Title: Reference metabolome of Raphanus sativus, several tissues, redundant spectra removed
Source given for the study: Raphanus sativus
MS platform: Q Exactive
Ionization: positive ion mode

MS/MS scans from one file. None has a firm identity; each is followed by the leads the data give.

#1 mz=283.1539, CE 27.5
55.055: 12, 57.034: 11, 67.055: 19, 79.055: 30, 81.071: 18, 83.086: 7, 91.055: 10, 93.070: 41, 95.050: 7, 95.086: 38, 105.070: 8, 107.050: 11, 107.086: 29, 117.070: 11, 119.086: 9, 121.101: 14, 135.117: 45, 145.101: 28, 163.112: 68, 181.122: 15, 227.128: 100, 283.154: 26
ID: C15H23O5+; most likely C15H22O5 as [M+H]+. No structure assigned. Estimated probability 0.81.
Assigned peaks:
  55.055 = C4H7+
  57.034 = C3H5O+
  67.055 = C5H7+
  79.055 = C6H7+
  81.071 = C6H9+
  83.086 = C6H11+
  91.055 = C7H7+
  93.070 = C7H9+
  95.050 = C6H7O+
  95.086 = C7H11+
  105.070 = C8H9+
  107.050 = C7H7O+
  107.086 = C8H11+
  117.070 = C9H9+
  119.086 = C9H11+
  121.101 = C9H13+
  135.117 = C10H15+
  145.101 = C11H13+
  163.112 = C11H15O+
  181.122 = C11H17O2+
  227.128 = C12H19O4+
  283.154 = precursor

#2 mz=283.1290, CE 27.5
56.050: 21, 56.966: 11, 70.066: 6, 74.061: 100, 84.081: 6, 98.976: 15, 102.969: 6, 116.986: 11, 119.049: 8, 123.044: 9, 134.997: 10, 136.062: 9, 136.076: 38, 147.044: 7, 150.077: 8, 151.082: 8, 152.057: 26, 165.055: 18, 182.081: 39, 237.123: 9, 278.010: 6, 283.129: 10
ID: Likely Thr-Tyr, CC(O)C(N)C(=O)NC(Cc1ccc(O)cc1)C(=O)O or a close isomer (C13H18N2O5, [M+H]+). Class: Carboxylic acids and derivatives. Estimated probability 0.73.
Assigned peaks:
  56.050 = C3H6N+
  70.066 = C4H8N+
  74.061 = C3H8NO+
  84.081 = C5H10N+
  119.049 = C8H7O+
  123.044 = C7H7O2+
  136.076 = C8H10NO+
  147.044 = C9H7O2+
  150.077 = C5H12NO4+
  165.055 = C9H9O3+
  182.081 = C9H12NO3+
  237.123 = C12H17N2O3+
  283.129 = precursor
Structure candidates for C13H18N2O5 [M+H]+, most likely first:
  Thr-Tyr, CC(O)C(N)C(=O)NC(Cc1ccc(O)cc1)C(=O)O 0.73
  not listed 0.27

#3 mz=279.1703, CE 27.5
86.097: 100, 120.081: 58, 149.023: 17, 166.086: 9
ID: [M+H]+ of C15H22N2O3; a weak lead is H-Leu-Phe-OH, CC(C)CC(N)C(=O)NC(Cc1ccccc1)C(=O)O or something close to it. Class: Carboxylic acids and derivatives. Estimated probability 0.52.
Assigned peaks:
  86.097 = C5H12N+
  120.081 = C8H10N+
  149.023 = C8H5O3+
  166.086 = C9H12NO2+
Structure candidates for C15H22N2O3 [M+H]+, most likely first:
  H-Leu-Phe-OH, CC(C)CC(N)C(=O)NC(Cc1ccccc1)C(=O)O 0.52
  H-Ile-Phe, CCC(C)C(N)C(=O)NC(Cc1ccccc1)C(=O)O 0.06
  not listed 0.42

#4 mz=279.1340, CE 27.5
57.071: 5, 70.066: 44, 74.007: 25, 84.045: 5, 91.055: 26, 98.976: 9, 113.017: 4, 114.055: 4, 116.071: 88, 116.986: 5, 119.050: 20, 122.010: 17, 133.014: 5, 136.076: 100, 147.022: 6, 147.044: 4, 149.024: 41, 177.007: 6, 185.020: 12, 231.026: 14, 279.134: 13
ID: [M+H]+ of C14H18N2O4; a weak lead is tyrosyl-proline, NC(Cc1ccc(O)cc1)C(=O)N1CCCC1C(=O)O or something close to it. Class: Carboxylic acids and derivatives. Estimated probability 0.65.
Assigned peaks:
  57.071 = C4H9+
  70.066 = C4H8N+
  84.045 = C4H6NO+
  91.055 = C7H7+
  114.055 = C5H8NO2+
  116.071 = C5H10NO2+
  119.050 = C8H7O+
  136.076 = C8H10NO+
  147.044 = C9H7O2+
  149.024 = C8H5O3+
  279.134 = precursor
Structure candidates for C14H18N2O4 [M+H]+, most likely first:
  tyrosyl-proline, NC(Cc1ccc(O)cc1)C(=O)N1CCCC1C(=O)O 0.65
  not listed 0.35

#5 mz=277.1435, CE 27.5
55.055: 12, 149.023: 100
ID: C16H21O4+; most likely C16H20O4 as [M+H]+. No structure assigned. Class: Benzene and substituted derivatives. Estimated probability 0.72.
Assigned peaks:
  55.055 = C4H7+
  149.023 = C8H5O3+
Structure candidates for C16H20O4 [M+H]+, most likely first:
  Phthalic acid, isobutyl 2-methylallyl ester, C=C(C)COC(=O)c1ccccc1C(=O)OCC(C)C 0.09
  C=C(C)COC(=O)c1ccccc1C(=O)OCCCC (in silico) 0.04
  not listed 0.87

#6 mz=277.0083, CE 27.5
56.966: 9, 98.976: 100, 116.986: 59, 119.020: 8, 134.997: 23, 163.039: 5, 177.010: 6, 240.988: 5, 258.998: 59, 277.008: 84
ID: Reads as calcium adduct ion (CaC4H13O11+). Estimated probability 0.66.

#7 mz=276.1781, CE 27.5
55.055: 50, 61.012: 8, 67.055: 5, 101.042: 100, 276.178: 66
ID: Ion formula probably C17H26NS+. Estimated probability 0.68.
Assigned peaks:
  55.055 = C4H7+
  61.012 = C2H5S+
  67.055 = C5H7+
  101.042 = C5H9S+
  276.178 = precursor

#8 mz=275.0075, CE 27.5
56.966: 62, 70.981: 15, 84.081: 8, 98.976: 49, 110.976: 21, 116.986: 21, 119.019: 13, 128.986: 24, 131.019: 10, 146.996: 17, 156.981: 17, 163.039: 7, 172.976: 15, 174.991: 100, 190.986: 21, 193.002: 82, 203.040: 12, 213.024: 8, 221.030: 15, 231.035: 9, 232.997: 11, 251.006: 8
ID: Reads as calcium adduct ion (CaC8H11O8+). Estimated probability 0.86.

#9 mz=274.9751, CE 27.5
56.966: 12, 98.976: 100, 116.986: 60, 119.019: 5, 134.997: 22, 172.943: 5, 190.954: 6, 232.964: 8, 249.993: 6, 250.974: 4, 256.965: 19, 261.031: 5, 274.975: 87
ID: Reads as inorganic or metal-containing ion. Estimated probability 0.80.

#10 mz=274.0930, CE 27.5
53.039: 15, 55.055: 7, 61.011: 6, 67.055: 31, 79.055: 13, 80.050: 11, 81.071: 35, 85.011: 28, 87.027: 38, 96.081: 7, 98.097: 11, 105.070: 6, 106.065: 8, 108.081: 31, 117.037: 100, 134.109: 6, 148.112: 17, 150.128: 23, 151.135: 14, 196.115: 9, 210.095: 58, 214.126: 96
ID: Ion formula probably C12H20NO2S2+. Estimated probability 0.58.
Assigned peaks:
  53.039 = C4H5+
  55.055 = C4H7+
  61.011 = C2H5S+
  67.055 = C5H7+
  79.055 = C6H7+
  80.050 = C5H6N+
  81.071 = C6H9+
  85.011 = C4H5S+
  87.027 = C4H7S+
  96.081 = C6H10N+
  98.097 = C6H12N+
  105.070 = C8H9+
  106.065 = C7H8N+
  108.081 = C7H10N+
  117.037 = C5H9OS+
  148.112 = C10H14N+
  150.128 = C10H16N+
  196.115 = C11H18NS+
  210.095 = C11H16NOS+
  214.126 = C11H20NOS+

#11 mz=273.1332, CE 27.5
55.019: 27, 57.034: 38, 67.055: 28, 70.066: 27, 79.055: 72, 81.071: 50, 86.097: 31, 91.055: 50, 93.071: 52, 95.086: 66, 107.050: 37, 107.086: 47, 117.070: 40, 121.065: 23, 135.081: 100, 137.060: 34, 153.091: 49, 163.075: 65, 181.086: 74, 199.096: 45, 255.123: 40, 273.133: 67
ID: Mass differences fit H2O to 255.123, C6H12O6 to 93.071. Low-mass fragments fit 135.081 C9H11O+, 121.065 C8H9O+, 117.070 C9H9+, 107.086 C8H11+, 107.050 C7H7O+, 95.086 C7H11+, 93.071 C7H9+, 91.055 C7H7+, 86.097 C5H12N+. Commonly read as 91.055 (benzyl or tropylium), 86.097 (leucine or isoleucine immonium), though other structures fit. Formula: undetermined. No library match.

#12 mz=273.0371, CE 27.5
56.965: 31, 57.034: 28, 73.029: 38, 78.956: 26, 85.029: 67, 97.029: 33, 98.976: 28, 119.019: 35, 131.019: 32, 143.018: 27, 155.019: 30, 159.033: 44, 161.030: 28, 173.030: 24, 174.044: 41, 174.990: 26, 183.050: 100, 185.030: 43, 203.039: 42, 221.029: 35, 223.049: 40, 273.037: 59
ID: Low-mass fragments fit 97.029 C5H5O2+, 85.029 C4H5O2+. Formula: undetermined. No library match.

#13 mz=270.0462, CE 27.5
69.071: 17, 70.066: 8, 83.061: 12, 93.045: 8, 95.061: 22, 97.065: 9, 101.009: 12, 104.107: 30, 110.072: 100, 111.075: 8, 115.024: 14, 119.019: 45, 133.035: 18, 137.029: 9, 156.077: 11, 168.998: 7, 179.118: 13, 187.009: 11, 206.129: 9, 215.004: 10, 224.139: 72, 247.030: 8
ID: Formula: undetermined. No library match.

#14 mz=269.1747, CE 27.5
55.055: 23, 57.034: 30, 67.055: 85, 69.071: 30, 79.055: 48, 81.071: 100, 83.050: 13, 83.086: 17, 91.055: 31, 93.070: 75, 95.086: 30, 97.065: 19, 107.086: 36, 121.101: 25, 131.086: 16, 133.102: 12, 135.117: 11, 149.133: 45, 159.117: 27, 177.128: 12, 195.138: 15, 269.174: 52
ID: Low-mass fragments fit 149.133 C11H17+, 135.117 C10H15+, 133.102 C10H13+, 121.101 C9H13+, 107.086 C8H11+, 97.065 C6H9O+, 95.086 C7H11+, 93.070 C7H9+, 91.055 C7H7+, 83.086 C6H11+, 83.050 C5H7O+, 81.071 C6H9+. Commonly read as 91.055 (benzyl or tropylium), though other structures fit. Formula: undetermined. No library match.

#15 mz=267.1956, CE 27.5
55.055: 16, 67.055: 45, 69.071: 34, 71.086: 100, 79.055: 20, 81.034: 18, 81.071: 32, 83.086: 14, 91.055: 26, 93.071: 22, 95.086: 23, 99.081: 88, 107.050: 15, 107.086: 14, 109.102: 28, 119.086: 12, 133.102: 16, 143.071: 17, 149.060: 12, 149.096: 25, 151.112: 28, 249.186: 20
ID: Tentatively the lipid FA 16:3;O (C16H26O3, [M+H]+). Estimated probability 0.57.
Assigned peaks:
  55.055 = C4H7+
  67.055 = C5H7+
  69.071 = C5H9+
  71.086 = C5H11+
  79.055 = C6H7+
  81.034 = C5H5O+
  81.071 = C6H9+
  83.086 = C6H11+
  91.055 = C7H7+
  93.071 = C7H9+
  95.086 = C7H11+
  99.081 = C6H11O+
  107.050 = C7H7O+
  107.086 = C8H11+
  109.102 = C8H13+
  119.086 = C9H11+
  133.102 = C10H13+
  143.071 = C7H11O3+
  149.096 = C10H13O+
  151.112 = C10H15O+
  249.186 = C16H25O2+

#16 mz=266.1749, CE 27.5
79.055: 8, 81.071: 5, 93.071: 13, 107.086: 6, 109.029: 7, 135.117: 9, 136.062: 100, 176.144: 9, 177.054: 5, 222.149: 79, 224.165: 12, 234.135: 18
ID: Ion formula probably C15H24NO3+.

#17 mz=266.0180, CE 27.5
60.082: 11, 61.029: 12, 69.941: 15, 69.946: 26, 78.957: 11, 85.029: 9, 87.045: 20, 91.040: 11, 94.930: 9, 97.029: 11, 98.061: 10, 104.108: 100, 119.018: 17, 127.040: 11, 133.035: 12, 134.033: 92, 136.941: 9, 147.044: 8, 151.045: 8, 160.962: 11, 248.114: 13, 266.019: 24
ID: Low-mass fragments fit 87.045 C4H7O2+, 85.029 C4H5O2+. Formula: undetermined. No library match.

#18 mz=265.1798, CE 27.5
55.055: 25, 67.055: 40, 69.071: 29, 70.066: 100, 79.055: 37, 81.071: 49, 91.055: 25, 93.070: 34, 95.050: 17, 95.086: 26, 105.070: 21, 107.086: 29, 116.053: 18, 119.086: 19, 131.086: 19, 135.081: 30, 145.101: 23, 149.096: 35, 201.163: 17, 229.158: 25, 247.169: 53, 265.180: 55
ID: Mass differences fit H2O to 247.169, 2 H2O to 229.158, CH2O2 + H2O to 201.163. Low-mass fragments fit 149.096 C10H13O+, 145.101 C11H13+, 135.081 C9H11O+, 131.086 C10H11+, 119.086 C9H11+, 107.086 C8H11+, 105.070 C8H9+, 95.086 C7H11+, 95.050 C6H7O+, 93.070 C7H9+, 91.055 C7H7+, 81.071 C6H9+. Commonly read as 91.055 (benzyl or tropylium), though other structures fit. Formula: undetermined. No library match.

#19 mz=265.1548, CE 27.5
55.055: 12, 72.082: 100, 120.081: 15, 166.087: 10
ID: Likely Valylphenylalanine, CC(C)C(N)C(=O)NC(Cc1ccccc1)C(=O)O or a close isomer (C14H20N2O3, [M+H]+). Class: Carboxylic acids and derivatives. Estimated probability 0.77.
Assigned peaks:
  55.055 = C4H7+
  72.082 = C4H10N+
  120.081 = C8H10N+
  166.087 = C9H12NO2+
Structure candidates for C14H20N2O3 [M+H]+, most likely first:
  Valylphenylalanine, CC(C)C(N)C(=O)NC(Cc1ccccc1)C(=O)O 0.77
  not listed 0.23

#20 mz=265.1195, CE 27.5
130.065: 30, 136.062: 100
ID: C14H13N6+; most likely C14H12N6 as [M+H]+. No structure assigned. Estimated probability 0.80.
Assigned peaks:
  130.065 = C9H8N+
  136.062 = C5H6N5+
Structure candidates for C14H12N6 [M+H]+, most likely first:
  [6-(1H-indol-3-ylmethylamino)pyrimidin-4-yl]cyanamide, N#CNc1cc(NCc2c[nH]c3ccccc23)ncn1 0.20
  not listed 0.80

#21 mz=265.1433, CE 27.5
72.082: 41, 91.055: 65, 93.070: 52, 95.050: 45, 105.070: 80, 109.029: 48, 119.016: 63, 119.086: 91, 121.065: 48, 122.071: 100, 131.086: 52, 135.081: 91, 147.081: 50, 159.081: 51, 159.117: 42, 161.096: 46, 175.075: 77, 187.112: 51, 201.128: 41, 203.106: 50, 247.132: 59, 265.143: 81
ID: Mass differences fit H2O to 247.132, CH2O2 + H2O to 201.128, C6H10O4 to 119.086. Low-mass fragments fit 159.117 C12H15+, 135.081 C9H11O+, 131.086 C10H11+, 122.071 C6H8N3+, 121.065 C8H9O+, 119.086 C9H11+, 109.029 C6H5O2+, 105.070 C8H9+, 95.050 C6H7O+, 93.070 C7H9+, 91.055 C7H7+. Commonly read as 91.055 (benzyl or tropylium), though other structures fit. Formula: undetermined. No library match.

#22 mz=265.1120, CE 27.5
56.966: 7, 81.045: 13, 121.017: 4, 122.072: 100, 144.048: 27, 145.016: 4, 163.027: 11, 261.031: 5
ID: Ion formula probably C12H17N4OS+. This spectrum alone may not be enough to confirm it. Estimated probability 0.82.
Assigned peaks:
  81.045 = C4H5N2+
  122.072 = C6H8N3+
  144.048 = C6H10NOS+
